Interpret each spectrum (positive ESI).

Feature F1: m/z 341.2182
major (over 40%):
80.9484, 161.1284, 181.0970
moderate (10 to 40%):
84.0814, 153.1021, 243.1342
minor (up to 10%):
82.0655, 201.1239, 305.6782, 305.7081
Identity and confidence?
Likely formula C16H28N4O4 ([M+H]+, ion C16H29N4O4+). Confidence 0.78. Elutes at 197 s.
Peak formulas, by exact mass: 243.1342 C11H19N2O4+ (loss of C5H10N2); 181.0970 C9H13N2O2+; 161.1284 C7H17N2O2+; 153.1021 C8H13N2O+; 84.0814 C5H10N+; 82.0655 C5H8N+

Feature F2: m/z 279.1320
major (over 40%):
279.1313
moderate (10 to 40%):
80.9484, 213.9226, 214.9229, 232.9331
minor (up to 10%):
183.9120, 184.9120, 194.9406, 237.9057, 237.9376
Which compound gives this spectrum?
Ion formula C12H20N2NaO4+; adduct and structure open. Another ion of the same compound would help confirm this. Elutes at 208 s.

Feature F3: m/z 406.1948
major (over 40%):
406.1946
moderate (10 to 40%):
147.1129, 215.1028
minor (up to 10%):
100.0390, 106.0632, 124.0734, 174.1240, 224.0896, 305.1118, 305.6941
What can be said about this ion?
Tentative composition C18H29N3NaO6+. Another ion of the same compound would help confirm this. Confidence 0.68. Elutes at 216 s.
Peak formulas, by exact mass: 406.1946 C18H29N3NaO6+ (precursor); 305.1118 C13H18N2NaO5+; 224.0896 C9H15NNaO4+; 215.1028 C9H15N2O4+; 174.1240 C7H16N3O2+; 147.1129 C6H15N2O2+; 124.0734 C5H11NNaO+; 106.0632 C5H9NNa+; 100.0390 C4H6NO2+

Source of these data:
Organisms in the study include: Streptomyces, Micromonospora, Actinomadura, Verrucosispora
MS platform: Q Exactive
Preparation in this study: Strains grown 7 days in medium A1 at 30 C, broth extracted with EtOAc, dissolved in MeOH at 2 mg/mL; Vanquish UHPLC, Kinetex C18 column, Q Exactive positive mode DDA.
Medium: medium A1
Extract: ethyl acetate
Material: bacterial culture crude extract
Time: 7 days
Strain: PTE-076
Method: Q Exactive, C18, positive mode
Title: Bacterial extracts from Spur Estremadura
